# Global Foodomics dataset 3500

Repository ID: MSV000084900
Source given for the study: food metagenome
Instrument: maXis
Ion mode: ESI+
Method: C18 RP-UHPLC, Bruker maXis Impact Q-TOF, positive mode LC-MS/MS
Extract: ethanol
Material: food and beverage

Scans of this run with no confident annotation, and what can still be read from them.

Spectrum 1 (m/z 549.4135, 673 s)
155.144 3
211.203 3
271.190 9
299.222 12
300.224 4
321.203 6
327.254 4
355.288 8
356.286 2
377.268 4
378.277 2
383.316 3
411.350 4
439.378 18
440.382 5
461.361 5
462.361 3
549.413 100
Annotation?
Ion formula probably C31H58NaO6+.

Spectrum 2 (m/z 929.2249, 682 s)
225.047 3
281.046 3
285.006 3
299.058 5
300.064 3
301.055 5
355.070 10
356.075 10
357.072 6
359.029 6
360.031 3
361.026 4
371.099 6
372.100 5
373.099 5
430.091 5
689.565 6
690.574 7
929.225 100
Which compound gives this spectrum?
Likely siloxane background ion. Estimated probability 0.95.

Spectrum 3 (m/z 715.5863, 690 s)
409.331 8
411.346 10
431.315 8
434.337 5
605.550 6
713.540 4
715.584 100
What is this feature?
Ion C43H80NaO6+, likely [M+Na]+ of C43H80O6; structure open. This scan alone may not settle the call. Estimated probability 0.85.

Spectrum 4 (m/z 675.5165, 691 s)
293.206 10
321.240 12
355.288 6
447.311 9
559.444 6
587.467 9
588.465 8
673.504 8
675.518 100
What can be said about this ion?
Ion formula probably C39H72NaO7+. Likely class: Glycerolipids. Estimated probability 0.66.

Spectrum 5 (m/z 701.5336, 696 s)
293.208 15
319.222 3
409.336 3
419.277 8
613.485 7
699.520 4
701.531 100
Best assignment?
Ion formula probably C41H74NaO7+.

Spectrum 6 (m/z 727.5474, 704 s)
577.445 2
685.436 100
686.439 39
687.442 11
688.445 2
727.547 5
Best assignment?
Ion formula probably C43H76NaO7+. This scan alone may not settle the call. Some main peaks are unassigned, so the spectrum may be mixed.

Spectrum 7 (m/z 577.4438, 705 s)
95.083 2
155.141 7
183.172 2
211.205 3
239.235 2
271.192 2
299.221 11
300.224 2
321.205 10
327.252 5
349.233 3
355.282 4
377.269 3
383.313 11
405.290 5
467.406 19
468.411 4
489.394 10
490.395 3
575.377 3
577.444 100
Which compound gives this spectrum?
Ion formula probably C33H62NaO6+.

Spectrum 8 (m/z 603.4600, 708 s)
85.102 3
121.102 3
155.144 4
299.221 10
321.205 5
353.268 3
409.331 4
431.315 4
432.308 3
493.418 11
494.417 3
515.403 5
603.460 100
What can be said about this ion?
Ion formula probably C35H64NaO6+.
